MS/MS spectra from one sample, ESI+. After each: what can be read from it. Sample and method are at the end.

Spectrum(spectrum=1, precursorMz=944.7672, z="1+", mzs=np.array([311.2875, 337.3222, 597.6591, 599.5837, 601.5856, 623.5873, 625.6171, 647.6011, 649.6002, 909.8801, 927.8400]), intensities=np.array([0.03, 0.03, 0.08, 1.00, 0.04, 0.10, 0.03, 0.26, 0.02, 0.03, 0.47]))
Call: Ion formula C61H102NO6+; adduct and structure open. A better scan would help confirm this. RT = 26.5 min

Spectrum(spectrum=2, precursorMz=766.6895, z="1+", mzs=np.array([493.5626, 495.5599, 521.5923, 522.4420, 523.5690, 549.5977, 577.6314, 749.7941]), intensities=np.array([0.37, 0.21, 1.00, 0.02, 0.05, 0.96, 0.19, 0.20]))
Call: Ion formula probably C47H92NO6+. A better scan would help confirm this. RT = 26.6 min

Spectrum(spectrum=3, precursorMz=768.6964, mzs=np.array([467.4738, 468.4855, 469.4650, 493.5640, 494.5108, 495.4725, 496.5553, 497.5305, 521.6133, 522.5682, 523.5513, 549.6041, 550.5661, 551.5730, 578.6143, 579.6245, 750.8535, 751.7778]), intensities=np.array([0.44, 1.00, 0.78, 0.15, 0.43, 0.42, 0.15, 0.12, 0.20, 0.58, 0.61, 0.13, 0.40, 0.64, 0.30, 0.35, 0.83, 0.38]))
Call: Ion formula probably C47H92NO6+. What was isolated is the M+2 isotope of that ion. RT = 26.7 min

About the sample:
Acquired on: LTQ Velos ETD
Run type: pooled QC
Method: LC-MS/MS lipidomics positive mode
Data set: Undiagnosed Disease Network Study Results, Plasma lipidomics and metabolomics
